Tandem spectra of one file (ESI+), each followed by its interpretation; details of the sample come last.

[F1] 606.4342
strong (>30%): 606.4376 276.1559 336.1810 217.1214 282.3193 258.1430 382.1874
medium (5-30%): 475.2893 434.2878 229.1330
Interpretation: No annotation. Retention 10.0 min.

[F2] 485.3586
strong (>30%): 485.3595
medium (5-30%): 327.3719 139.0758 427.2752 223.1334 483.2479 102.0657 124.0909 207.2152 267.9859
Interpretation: Ion formula probably C31H49O4+. Possibly formed in the source. Retention 10.1 min.

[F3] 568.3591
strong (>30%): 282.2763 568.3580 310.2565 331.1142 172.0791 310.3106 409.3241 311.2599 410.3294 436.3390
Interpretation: Unassigned. Retention 11.1 min.

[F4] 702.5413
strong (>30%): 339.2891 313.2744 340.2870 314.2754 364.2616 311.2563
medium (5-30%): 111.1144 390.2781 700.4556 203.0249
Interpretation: Ion C39H77NO7P+, likely [M+H]+ of C39H76NO7P; structure open. Retention 9.9 min.

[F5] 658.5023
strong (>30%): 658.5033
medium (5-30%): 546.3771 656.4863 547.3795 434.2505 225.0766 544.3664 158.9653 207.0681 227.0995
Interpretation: Candidate ion formulas, none certain: C40H68NO6+ 0.29. Retention 11.6 min.

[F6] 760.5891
strong (>30%): 184.0758 [C12H10NO+]
medium (5-30%): 537.3925 [C28H58O7P+] 756.5434 371.2436 226.9471 239.2358 [C16H31O+] 341.1433 103.9040 150.9317 174.8290
Interpretation: Tentatively the lipid PC 34:1 (C42H82NO8P, [M+H]+). This scan alone may not settle the call. (p = 0.67). Retention 13.1 min.

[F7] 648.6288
strong (>30%): 264.2693 [C18H34N+]
medium (5-30%): 282.3009 252.2695 [C17H34N+] 265.2727 328.2336 371.2165 238.9651 646.4447 390.3697 587.5530
Interpretation: Ion C42H82NO3+, likely [M+H]+ of C42H81NO3; structure open. Likely class: Sphingolipids. (p = 0.82). Retention 11.0 min.

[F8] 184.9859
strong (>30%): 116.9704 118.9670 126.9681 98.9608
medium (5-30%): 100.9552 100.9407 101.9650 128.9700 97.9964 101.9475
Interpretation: Likely inorganic or metal-containing ion. (p = 0.65). Retention 13.4 min.

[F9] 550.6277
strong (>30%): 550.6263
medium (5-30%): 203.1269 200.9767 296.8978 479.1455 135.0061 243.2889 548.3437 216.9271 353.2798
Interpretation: Ion formula probably C38H80N+. This scan alone may not settle the call. Much of the strong signal is not assigned to this ion. Retention 13.2 min.

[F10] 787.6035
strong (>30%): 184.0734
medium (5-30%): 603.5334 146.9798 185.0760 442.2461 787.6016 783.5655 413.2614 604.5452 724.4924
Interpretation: Ion formula probably C44H85NO8P+. What was isolated is the M+1 isotope of that ion. (p = 0.51). Retention 9.9 min.

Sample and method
Species: Mus musculus
Acquired on: maXis
Study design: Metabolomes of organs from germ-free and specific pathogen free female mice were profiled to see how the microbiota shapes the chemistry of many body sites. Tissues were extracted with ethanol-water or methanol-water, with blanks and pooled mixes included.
Sex: female
Health: healthy
Extract: ethanol-water (9:1)
Genotype: specific pathogen free
Method: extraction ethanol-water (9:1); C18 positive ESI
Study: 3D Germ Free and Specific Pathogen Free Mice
Tags: mouse
